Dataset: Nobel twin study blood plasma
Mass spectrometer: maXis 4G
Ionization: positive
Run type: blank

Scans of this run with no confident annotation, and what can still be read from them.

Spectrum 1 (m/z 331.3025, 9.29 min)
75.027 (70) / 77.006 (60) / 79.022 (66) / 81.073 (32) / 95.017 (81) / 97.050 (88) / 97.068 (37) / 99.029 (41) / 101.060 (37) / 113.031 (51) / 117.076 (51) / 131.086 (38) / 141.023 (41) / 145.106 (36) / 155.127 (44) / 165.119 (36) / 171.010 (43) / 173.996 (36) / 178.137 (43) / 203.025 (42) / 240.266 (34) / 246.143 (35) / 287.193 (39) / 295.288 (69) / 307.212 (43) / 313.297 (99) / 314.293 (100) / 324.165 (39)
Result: By mass alone: 101.060 C5H9O2+.

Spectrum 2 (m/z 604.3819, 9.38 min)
87.043 (19) / 119.049 (10) <C8H7O+> / 121.064 (26) <C8H9O+> / 147.080 (8) <C10H11O+> / 161.097 (16) / 163.078 (41) / 164.079 (7) / 177.129 (76) / 179.073 (13) <C13H9N+•> / 183.914 (7) / 207.102 (75) <C12H15O3+> / 208.106 (11) / 217.123 (34) <C14H17O2+> / 218.123 (9) / 219.139 (21) / 235.132 (11) <C14H19O3+> / 262.152 (7) / 263.163 (100) <C16H23O3+> / 264.166 (24) / 277.225 (7) / 279.159 (22) <C16H23O4+> / 295.085 (7) / 302.064 (7) / 475.243 (12) / 531.262 (8) / 531.295 (13) <C30H43O8+ (C4H11N lost)> / 547.307 (11) / 604.387 (22) <C34H54NO8+ (precursor)>
Result: [M+NH4]+ of C34H50O8; best candidate, uncertain: Cc1cc(CCC(=O)OCCOCCOCCOC(=O)CCc2cc(C)c(O)c(C(C)(C)C)c2)cc(C(C)(C)C)c1O. (p = 0.63).
Possible structures for C34H50O8 [M+NH4]+ (probability): 63% Cc1cc(CCC(=O)OCCOCCOCCOC(=O)CCc2cc(C)c(O)c(C(C)(C)C)c2)cc(C(C)(C)C)c1O | 37% not listed

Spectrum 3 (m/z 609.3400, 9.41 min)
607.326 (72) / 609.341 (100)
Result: Ion formula C34H50NaO8+; adduct and structure open. This ion alone may not settle the call.

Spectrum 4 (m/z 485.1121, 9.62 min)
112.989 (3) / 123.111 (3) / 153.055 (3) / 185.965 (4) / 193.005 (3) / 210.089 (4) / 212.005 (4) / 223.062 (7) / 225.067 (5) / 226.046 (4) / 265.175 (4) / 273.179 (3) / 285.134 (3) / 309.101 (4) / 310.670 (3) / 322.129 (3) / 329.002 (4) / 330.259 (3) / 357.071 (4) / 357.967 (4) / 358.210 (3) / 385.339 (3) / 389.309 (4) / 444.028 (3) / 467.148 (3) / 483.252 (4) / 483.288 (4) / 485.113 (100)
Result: Best ion formula, uncertain: C23H21F3N2NaO3S+. This ion alone may not settle the call.

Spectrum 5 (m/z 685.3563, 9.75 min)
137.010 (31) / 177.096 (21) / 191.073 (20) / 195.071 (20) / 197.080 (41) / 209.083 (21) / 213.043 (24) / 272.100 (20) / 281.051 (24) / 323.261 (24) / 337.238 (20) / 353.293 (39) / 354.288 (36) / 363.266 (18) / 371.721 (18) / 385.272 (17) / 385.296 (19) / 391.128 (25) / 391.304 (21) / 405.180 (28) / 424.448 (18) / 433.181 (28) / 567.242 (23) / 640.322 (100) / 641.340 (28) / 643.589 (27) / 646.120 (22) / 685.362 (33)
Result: Not annotated.

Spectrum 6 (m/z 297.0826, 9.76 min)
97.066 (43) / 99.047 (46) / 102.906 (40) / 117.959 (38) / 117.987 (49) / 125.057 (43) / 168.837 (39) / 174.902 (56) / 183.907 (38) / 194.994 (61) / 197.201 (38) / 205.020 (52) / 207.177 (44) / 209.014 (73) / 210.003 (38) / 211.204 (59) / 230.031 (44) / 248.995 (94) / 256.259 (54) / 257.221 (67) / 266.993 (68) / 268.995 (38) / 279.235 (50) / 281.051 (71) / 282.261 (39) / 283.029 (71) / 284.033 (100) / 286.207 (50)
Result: No confident match or formula.

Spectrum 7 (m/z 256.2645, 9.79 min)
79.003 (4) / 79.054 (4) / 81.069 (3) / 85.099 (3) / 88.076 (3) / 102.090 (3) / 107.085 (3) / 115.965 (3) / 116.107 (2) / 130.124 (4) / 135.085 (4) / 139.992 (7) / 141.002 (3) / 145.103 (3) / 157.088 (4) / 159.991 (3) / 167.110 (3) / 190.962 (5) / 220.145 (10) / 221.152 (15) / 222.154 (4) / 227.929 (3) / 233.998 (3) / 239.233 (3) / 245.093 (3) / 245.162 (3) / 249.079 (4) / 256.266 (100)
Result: By mass alone: 116.107 C6H14NO+, 88.076 C4H10NO+.

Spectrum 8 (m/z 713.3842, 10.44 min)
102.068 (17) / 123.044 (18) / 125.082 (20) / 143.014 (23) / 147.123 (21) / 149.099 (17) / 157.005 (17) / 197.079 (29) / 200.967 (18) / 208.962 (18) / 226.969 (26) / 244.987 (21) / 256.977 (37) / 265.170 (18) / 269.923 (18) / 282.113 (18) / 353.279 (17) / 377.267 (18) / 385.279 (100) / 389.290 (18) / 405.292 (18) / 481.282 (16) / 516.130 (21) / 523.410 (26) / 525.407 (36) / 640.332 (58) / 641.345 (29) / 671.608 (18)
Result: By mass alone: 147.123 C5H15N4O+, 125.082 C5H9N4+, 123.044 C7H7O2+.

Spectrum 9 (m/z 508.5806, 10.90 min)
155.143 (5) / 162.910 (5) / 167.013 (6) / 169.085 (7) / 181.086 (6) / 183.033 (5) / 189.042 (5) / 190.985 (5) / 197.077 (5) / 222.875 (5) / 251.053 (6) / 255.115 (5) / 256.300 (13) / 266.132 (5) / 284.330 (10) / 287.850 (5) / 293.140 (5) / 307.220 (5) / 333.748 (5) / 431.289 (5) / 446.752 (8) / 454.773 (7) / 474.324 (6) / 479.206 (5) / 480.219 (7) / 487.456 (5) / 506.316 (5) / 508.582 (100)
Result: Best ion formula, uncertain: C35H74N+.

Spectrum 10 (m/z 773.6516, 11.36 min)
111.974 (7) / 166.030 (6) / 184.075 (100) <C12H10NO+> / 185.079 (10) / 225.040 (6) / 254.973 (8) / 281.050 (6) / 283.048 (6) / 286.015 (6) / 299.061 (15) / 300.060 (13) / 326.970 (6) / 341.013 (6) / 349.201 (6) / 353.187 (6) / 355.072 (9) / 359.027 (7) / 371.104 (18) / 429.083 (8) / 443.307 (7) / 449.968 (9) / 459.338 (10) / 461.306 (6) / 601.387 (6) / 693.984 (13) / 720.078 (6) / 724.742 (6) / 773.647 (23) <C44H90N2O6P+ (precursor)>
Result: Probably SM 39:1;O2, C44H89N2O6P, as [M+H]+. (p = 0.87)

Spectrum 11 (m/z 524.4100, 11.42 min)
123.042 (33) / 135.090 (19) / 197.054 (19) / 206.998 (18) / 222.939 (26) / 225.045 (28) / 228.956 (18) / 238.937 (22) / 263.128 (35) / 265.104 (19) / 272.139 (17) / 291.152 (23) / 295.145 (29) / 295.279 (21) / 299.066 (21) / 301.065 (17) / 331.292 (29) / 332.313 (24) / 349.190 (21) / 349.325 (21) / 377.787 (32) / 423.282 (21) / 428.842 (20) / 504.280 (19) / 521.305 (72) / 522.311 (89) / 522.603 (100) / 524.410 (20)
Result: Unknown.

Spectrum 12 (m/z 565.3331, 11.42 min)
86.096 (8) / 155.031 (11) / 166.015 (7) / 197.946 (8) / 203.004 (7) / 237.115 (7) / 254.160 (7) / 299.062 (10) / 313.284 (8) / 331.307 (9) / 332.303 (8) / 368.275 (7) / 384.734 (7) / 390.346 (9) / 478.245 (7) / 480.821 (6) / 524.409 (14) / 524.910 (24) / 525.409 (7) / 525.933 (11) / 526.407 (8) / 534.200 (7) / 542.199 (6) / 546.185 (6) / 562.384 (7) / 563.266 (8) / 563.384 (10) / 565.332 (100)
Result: By mass alone: 86.096 C5H12N+. Commonly read as 86.096 (leucine or isoleucine immonium), though other structures fit.

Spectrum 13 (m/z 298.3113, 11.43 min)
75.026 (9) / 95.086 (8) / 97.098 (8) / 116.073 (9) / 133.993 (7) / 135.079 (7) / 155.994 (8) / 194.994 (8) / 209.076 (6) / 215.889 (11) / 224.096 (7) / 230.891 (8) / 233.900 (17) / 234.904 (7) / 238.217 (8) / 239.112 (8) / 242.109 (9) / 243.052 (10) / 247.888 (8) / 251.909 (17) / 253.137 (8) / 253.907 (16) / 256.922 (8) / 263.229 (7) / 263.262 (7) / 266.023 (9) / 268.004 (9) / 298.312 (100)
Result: Best ion formula, uncertain: C19H40NO+.

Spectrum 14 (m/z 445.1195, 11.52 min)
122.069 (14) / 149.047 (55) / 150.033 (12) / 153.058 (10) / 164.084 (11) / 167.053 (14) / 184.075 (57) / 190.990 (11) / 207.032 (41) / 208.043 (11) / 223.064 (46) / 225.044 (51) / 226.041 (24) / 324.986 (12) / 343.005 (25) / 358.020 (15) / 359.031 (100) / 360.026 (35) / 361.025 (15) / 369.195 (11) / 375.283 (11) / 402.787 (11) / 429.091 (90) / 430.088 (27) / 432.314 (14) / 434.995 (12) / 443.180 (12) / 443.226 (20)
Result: Reads as siloxane background ion. A better scan would help confirm this. (p = 0.93)

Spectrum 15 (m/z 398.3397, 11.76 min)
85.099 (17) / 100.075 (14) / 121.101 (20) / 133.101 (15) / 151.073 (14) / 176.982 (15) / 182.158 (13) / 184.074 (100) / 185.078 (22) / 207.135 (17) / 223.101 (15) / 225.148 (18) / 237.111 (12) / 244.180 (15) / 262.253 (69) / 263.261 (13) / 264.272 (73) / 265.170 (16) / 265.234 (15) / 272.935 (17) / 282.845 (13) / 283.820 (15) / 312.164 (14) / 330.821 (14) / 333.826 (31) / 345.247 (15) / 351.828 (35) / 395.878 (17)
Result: By mass alone: 133.101 C10H13+, 121.101 C9H13+.

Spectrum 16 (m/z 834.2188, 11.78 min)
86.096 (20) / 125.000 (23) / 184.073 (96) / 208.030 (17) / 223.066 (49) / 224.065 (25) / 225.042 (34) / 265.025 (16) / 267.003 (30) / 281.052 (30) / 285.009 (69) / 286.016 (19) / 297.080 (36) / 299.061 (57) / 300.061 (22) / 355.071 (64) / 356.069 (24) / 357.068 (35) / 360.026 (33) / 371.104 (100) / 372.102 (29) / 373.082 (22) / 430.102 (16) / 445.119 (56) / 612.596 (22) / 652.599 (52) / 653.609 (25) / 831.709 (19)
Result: By mass alone: 86.096 C5H12N+.

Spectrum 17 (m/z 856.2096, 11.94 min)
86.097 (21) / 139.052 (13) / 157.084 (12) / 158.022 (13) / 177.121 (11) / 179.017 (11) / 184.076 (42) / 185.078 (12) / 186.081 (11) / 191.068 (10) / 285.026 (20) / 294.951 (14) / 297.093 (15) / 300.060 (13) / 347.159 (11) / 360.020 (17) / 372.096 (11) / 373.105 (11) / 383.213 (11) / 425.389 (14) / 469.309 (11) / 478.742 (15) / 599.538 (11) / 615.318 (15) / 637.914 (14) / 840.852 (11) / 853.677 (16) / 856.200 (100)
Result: By mass alone: 86.097 C5H12N+.

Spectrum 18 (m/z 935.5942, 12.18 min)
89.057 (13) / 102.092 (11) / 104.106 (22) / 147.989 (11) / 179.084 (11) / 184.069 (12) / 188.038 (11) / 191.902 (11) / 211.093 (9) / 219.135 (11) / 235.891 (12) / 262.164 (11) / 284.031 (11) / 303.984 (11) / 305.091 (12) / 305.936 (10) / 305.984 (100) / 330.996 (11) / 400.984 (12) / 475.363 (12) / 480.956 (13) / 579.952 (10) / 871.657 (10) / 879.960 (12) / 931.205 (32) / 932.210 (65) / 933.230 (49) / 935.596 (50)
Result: By mass alone: 104.106 C5H14NO+, 102.092 C5H12NO+. Commonly read as 104.106 (choline), though other structures fit.

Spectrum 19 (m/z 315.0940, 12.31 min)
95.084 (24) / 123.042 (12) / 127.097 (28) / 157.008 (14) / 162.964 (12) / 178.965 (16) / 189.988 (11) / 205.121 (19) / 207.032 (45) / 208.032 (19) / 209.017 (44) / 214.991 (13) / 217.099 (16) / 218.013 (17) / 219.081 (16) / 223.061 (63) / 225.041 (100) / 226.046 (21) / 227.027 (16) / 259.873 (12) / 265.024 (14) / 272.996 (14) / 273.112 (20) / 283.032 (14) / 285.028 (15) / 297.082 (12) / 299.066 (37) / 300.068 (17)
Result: Reads as siloxane background ion. A better scan would help confirm this. (p = 0.93)
